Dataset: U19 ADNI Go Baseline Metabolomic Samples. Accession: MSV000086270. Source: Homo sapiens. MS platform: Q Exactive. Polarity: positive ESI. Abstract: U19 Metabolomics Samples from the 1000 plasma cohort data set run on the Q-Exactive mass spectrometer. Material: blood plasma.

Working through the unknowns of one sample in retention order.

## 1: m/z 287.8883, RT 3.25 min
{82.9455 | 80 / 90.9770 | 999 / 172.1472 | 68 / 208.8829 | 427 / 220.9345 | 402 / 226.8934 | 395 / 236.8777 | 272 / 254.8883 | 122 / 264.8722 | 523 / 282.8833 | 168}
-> Reads as inorganic or metal-containing ion. Estimated probability 0.80.

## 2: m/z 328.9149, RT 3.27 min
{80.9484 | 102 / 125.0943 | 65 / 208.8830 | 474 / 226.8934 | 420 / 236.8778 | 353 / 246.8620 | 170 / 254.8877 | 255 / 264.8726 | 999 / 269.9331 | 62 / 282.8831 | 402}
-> Reads as inorganic or metal-containing ion. Estimated probability 0.80.

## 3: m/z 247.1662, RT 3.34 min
{113.0712 | 24 / 124.0869 | 999 <C6H10N3+> / 125.0902 | 73 / 165.1134 | 24 / 175.0739 | 27 / 224.9271 | 128}
-> Tentative composition C12H19N6+. Estimated probability 0.57.

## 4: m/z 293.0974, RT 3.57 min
{80.9483 | 563 / 86.0605 | 53 <C4H8NO+> / 88.0397 | 54 <C3H6NO2+> / 90.9770 | 544 / 132.0654 | 539 <C5H10NO3+> / 157.0495 | 116 <C7H9O4+> / 158.9638 | 86 / 160.0602 | 999 <C6H10NO4+> / 161.0635 | 60 / 293.0975 | 77 <C10H17N2O8+ precursor>}
-> Likely EDTA, O=C(O)CN(CCN(CC(=O)O)CC(=O)O)CC(=O)O (C10H16N2O8, [M+H]+). Estimated probability 0.90.
Structure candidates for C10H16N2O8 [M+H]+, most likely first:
  EDTA, O=C(O)CN(CCN(CC(=O)O)CC(=O)O)CC(=O)O 0.90
  something else 0.10

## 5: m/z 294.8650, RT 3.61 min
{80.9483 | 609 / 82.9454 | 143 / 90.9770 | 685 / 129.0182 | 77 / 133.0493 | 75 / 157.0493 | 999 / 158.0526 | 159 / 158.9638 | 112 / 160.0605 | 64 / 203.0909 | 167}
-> Reads as inorganic or metal-containing ion. This scan alone may not settle the call. Estimated probability 0.78.

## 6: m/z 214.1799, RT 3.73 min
{81.0703 | 324 <C6H9+> / 95.0859 | 644 <C7H11+> / 100.1125 | 244 <C6H14N+> / 109.1016 | 219 <C8H13+> / 131.9296 | 504 / 133.1013 | 221 <C10H13+> / 149.9401 | 999 / 151.9370 | 366 / 161.1322 | 321 <C12H17+> / 198.0496 | 358}
-> The ion is C12H24NO2+. Estimated probability 0.96.

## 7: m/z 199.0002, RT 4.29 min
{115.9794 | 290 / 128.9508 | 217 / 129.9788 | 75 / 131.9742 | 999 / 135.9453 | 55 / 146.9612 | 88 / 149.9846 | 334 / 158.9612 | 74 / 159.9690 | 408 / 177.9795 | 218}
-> Reads as inorganic or metal-containing ion. Estimated probability 0.80.

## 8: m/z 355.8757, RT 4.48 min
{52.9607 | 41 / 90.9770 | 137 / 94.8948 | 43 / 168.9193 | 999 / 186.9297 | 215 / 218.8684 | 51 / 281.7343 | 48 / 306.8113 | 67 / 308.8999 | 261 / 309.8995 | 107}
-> Reads as inorganic or metal-containing ion. Estimated probability 0.80.

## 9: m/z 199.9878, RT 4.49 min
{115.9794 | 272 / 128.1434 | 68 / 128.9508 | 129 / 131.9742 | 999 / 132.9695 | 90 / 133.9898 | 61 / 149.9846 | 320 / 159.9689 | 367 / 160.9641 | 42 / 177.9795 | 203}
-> Reads as inorganic or metal-containing ion. Estimated probability 0.80.

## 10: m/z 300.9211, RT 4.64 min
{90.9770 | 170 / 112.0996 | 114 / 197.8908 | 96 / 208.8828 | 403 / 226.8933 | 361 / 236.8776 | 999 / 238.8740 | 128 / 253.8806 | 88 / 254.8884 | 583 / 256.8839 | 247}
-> Reads as inorganic or metal-containing ion. Estimated probability 0.80.

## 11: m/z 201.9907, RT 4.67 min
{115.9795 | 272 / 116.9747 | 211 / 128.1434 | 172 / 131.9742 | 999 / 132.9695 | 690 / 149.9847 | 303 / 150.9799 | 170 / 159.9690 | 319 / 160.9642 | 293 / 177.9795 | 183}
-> Reads as inorganic or metal-containing ion. Estimated probability 0.80.

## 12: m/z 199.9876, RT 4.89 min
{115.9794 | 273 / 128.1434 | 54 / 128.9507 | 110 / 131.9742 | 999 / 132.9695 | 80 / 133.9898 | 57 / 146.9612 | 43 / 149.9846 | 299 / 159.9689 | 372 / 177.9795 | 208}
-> Reads as inorganic or metal-containing ion. Estimated probability 0.80.

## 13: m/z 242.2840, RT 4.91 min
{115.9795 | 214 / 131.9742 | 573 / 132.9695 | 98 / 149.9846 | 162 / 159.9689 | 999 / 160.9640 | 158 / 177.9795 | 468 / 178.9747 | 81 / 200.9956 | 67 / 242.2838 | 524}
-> Reads as inorganic or metal-containing ion. Estimated probability 0.80.

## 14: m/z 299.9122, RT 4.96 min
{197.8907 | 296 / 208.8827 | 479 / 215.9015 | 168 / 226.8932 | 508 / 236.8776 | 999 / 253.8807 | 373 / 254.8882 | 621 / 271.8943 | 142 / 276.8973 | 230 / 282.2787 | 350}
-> Reads as inorganic or metal-containing ion. Estimated probability 0.80.

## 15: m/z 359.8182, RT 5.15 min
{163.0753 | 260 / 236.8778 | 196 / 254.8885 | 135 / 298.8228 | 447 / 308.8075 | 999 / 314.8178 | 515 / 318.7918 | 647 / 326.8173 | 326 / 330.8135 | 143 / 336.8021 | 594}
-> Reads as inorganic or metal-containing ion. Estimated probability 0.80.

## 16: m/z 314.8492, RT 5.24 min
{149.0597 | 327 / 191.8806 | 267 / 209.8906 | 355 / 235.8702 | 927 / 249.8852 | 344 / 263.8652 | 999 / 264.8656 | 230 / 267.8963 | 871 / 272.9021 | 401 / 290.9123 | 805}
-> Reads as inorganic or metal-containing ion. Estimated probability 0.80.

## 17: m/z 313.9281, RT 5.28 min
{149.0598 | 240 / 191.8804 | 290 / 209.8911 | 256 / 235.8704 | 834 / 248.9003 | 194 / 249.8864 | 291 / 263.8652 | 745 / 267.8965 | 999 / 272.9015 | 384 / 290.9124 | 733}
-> Reads as inorganic or metal-containing ion. Estimated probability 0.80.

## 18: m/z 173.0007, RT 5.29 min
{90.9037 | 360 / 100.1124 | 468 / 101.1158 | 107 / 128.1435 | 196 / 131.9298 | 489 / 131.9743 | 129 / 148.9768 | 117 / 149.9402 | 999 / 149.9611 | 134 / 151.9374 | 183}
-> Reads as inorganic or metal-containing ion. Estimated probability 0.80.

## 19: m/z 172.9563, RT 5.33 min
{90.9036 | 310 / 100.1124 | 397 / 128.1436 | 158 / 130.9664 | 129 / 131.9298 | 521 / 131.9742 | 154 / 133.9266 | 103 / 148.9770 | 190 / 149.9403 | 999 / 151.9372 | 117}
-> Reads as inorganic or metal-containing ion. Estimated probability 0.80.

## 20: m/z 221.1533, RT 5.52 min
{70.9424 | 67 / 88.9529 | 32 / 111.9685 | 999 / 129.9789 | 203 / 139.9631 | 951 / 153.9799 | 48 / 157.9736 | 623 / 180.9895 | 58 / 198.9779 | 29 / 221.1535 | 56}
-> The ion is C14H21O2+. This scan alone may not settle the call. Some main peaks are unassigned, so the spectrum may be mixed.

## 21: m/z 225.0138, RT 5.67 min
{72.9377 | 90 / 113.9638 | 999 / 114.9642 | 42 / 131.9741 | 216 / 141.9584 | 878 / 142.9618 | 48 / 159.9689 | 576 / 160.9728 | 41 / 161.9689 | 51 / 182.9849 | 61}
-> Reads as inorganic or metal-containing ion. Estimated probability 0.65.

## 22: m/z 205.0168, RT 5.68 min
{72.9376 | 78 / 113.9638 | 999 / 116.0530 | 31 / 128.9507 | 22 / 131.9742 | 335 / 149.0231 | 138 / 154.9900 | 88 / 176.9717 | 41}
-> Reads as inorganic or metal-containing ion. Estimated probability 0.80.

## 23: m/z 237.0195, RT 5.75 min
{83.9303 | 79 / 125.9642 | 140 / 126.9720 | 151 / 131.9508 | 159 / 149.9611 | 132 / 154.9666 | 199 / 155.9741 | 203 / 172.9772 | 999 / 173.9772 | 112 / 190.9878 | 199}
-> Reads as inorganic or metal-containing ion. Estimated probability 0.80.

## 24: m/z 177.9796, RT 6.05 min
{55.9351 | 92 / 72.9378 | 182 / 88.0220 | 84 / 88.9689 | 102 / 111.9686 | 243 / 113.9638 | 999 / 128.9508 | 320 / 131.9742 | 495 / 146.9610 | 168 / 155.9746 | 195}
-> Reads as inorganic or metal-containing ion. Estimated probability 0.80.

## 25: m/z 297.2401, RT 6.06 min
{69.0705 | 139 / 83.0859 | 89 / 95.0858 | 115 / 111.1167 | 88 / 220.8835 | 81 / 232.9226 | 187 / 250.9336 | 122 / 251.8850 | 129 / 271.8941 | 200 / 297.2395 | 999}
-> The ion is C16H34NaO3+. This ion alone may not settle the call.

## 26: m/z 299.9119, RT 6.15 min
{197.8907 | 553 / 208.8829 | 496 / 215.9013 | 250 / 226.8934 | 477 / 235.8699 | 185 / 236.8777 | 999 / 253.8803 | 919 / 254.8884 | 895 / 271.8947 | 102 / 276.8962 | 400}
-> Reads as inorganic or metal-containing ion. Estimated probability 0.80.

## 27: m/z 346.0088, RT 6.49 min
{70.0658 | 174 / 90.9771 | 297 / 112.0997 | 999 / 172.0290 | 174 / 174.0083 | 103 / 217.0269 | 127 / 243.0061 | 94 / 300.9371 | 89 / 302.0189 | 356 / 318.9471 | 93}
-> Mass differences fit CO2 to 302.0189.

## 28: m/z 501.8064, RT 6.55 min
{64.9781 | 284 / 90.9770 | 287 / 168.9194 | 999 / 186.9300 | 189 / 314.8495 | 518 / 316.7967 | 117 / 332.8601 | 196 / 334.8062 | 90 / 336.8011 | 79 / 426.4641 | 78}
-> Reads as inorganic or metal-containing ion. Estimated probability 0.65.

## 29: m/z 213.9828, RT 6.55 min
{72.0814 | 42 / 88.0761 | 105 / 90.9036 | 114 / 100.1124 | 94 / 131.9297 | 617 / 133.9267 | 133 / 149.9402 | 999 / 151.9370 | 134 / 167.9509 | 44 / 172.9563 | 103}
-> Reads as inorganic or metal-containing ion. Estimated probability 0.80.

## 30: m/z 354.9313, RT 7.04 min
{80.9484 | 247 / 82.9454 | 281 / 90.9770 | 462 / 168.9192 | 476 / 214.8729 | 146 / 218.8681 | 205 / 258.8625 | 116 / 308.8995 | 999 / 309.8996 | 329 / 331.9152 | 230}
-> Reads as inorganic or metal-containing ion. Estimated probability 0.80.

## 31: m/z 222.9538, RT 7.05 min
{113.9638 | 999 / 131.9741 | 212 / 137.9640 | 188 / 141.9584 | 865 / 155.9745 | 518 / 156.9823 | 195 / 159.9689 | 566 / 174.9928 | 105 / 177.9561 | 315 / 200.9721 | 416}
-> Reads as inorganic or metal-containing ion. Estimated probability 0.80.

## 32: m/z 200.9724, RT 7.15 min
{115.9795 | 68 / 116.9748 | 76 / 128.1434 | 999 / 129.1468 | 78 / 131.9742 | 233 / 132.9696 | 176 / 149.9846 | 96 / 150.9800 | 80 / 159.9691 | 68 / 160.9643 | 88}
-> Reads as iron adduct ion (FeC5H7NO4+). This scan alone may not settle the call. Estimated probability 0.95.

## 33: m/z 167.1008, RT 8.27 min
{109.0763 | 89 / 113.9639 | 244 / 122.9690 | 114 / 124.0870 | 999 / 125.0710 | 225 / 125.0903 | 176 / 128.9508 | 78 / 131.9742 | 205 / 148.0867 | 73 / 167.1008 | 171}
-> Tentative composition C8H12N3O+. The selected precursor is its M+1 isotope peak. Estimated probability 0.66.

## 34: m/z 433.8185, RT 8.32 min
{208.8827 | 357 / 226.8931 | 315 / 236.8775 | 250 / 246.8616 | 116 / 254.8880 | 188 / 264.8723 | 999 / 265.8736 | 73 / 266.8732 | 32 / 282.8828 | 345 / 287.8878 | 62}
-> Reads as inorganic or metal-containing ion. Estimated probability 0.80.
